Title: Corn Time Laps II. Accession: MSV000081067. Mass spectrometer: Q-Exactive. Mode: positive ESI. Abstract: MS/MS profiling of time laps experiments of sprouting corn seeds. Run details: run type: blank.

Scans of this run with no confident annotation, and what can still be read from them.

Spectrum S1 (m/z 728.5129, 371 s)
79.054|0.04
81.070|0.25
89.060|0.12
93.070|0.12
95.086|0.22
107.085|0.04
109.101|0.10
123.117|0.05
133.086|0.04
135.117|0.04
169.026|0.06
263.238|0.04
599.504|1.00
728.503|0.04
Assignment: Fragments with one fitting formula: 123.117 C9H15+, 95.086 C7H11+, 89.060 C4H9O2+, 81.070 C6H9+. Formula candidates: C43H70NO8+, score 0.20. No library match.

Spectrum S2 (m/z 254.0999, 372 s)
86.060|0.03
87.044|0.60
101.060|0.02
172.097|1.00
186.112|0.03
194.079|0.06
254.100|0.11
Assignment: [M+Na]+ of C10H17NO5; best candidate, uncertain: 2-[acetyl(2-acetyloxyethyl)amino]ethyl acetate, CC(=O)OCCN(CCOC(C)=O)C(C)=O. Likely class: Carboxylic acids and derivatives.
Fragment ions: 87.044 C4H7O2+; 172.097 C8H14NO3+ (C2H3NaO2 lost); 194.079 C8H13NNaO3+ (C2H4O2 lost); 254.100 C10H17NNaO5+ (precursor)
Ranked candidates for C10H17NO5 [M+Na]+: 2-[acetyl(2-acetyloxyethyl)amino]ethyl acetate, CC(=O)OCCN(CCOC(C)=O)C(C)=O 0.65; something else 0.35

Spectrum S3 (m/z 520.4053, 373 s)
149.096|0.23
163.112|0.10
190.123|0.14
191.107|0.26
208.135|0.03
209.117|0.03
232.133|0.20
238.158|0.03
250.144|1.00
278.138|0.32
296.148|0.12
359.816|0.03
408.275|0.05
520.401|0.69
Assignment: Formula candidates: C28H58NO5S+, score 0.12. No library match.

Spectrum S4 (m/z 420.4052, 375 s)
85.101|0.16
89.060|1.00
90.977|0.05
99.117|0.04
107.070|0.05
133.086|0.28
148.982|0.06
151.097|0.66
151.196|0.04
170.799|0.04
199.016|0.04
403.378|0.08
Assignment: [M+NH4]+ of C24H50O4; a weak lead is 2-[2-(2-octadecoxyethoxy)ethoxy]ethanol, CCCCCCCCCCCCCCCCCCOCCOCCOCCO or something close to it. Likely class: Organooxygen compounds.
Fragment ions: 85.101 C6H13+; 107.070 C4H11O3+; 151.097 C6H15O4+; 403.378 C24H51O4+ (NH3 lost)
Ranked candidates for C24H50O4 [M+NH4]+: 2-[2-(2-octadecoxyethoxy)ethoxy]ethanol, CCCCCCCCCCCCCCCCCCOCCOCCOCCO 0.65; CC(C)CCCCCCCCCCCCCCCOCCOCCOCCO (in silico) 0.03; something else 0.32

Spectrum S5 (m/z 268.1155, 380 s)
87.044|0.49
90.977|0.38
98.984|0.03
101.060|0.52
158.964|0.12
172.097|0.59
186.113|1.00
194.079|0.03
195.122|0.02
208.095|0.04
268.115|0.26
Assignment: Ion C11H19NNaO5+, likely [M+Na]+ of C11H19NO5; structure open. This ion alone may not settle the call.
Fragment ions: 87.044 C4H7O2+; 101.060 C5H9O2+; 172.097 C8H14NO3+ (C3H5NaO2 lost); 186.113 C9H16NO3+ (C2H3NaO2 lost); 208.095 C9H15NNaO3+ (C2H4O2 lost); 268.115 C11H19NNaO5+ (precursor)

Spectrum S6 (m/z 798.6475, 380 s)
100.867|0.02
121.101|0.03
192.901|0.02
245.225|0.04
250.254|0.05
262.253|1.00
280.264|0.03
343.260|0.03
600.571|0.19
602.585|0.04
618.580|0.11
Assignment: Tentatively the lipid HexCer 40:2;O3 (C46H87NO9, [M+H]+). A better scan would help confirm this.
Fragment ions: 245.225 C18H29+; 250.254 C17H32N+; 262.253 C18H32N+; 600.571 C40H74NO2+; 618.580 C40H76NO3+

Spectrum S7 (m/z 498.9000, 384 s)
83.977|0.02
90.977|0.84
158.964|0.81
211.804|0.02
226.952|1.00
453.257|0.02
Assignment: Likely salt cluster ion: C7H3O10F6Na6+.

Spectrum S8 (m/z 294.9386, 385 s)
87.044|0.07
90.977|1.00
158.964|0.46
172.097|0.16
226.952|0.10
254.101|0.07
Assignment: Reads as inorganic or metal-containing ion.

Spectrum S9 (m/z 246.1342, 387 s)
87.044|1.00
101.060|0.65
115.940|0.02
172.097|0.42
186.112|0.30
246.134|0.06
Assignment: Ion C11H20NO5+, likely [M+H]+ of C11H19NO5; structure open.
Fragment ions: 87.044 C4H7O2+; 101.060 C5H9O2+; 172.097 C8H14NO3+ (C3H6O2 lost); 186.112 C9H16NO3+ (C2H4O2 lost); 246.134 C11H20NO5+ (precursor)

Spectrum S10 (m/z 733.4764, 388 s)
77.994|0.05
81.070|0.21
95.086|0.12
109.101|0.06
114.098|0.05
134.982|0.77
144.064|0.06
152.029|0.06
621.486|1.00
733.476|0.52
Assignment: Ion formula probably C40H71NaO8P+.
Fragment ions: 81.070 C6H9+; 95.086 C7H11+; 109.101 C8H13+; 134.982 CH5NaO4P+; 733.476 C40H71NaO8P+ (precursor)

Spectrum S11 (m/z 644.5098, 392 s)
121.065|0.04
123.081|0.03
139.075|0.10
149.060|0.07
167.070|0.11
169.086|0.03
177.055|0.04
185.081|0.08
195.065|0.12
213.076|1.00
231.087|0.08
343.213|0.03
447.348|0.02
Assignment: Ion C36H70NO8+, likely [M+NH4]+ of C36H66O8; structure open.
Fragment ions: 139.075 C8H11O2+; 149.060 C9H9O2+; 167.070 C9H11O3+; 177.055 C10H9O3+; 185.081 C9H13O4+; 195.065 C10H11O4+; 213.076 C10H13O5+; 231.087 C10H15O6+

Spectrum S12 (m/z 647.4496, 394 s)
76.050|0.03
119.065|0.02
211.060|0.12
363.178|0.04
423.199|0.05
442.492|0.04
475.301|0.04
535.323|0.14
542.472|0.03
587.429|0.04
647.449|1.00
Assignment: Ion C36H64NaO8+, likely [M+Na]+ of C36H64O8; structure open. Likely class: Carboxylic acids and derivatives.
Fragment ions: 211.060 C10H11O5+; 363.178 C18H28NaO6+; 423.199 C20H32NaO8+; 475.301 C26H44NaO6+; 535.323 C28H48NaO8+; 587.429 C34H60NaO6+ (C2H4O2 lost); 647.449 C36H64NaO8+ (precursor)

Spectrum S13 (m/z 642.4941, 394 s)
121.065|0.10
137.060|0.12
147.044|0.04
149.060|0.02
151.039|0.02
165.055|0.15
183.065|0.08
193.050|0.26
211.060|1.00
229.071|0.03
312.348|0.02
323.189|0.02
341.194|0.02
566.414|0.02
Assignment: [M+NH4]+ of C36H64O8; a weak lead is 4,6-bis(tridecoxycarbonyl)cyclohexane-1,3-dicarboxylic acid, CCCCCCCCCCCCCOC(=O)C1CC(C(=O)OCCCCCCCCCCCCC)C(C(=O)O)CC1C(=O)O or something close to it. Likely class: Carboxylic acids and derivatives.
Fragment ions: 121.065 C8H9O+; 137.060 C8H9O2+; 165.055 C9H9O3+; 183.065 C9H11O4+; 193.050 C10H9O4+; 211.060 C10H11O5+

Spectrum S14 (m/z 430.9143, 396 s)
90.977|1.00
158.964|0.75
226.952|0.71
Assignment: Reads as inorganic or metal-containing ion.

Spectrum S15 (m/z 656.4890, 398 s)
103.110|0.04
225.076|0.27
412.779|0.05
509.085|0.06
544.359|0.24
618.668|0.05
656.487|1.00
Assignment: Ion formula probably C39H68NaO6+. What was isolated is the M+1 isotope of that ion.
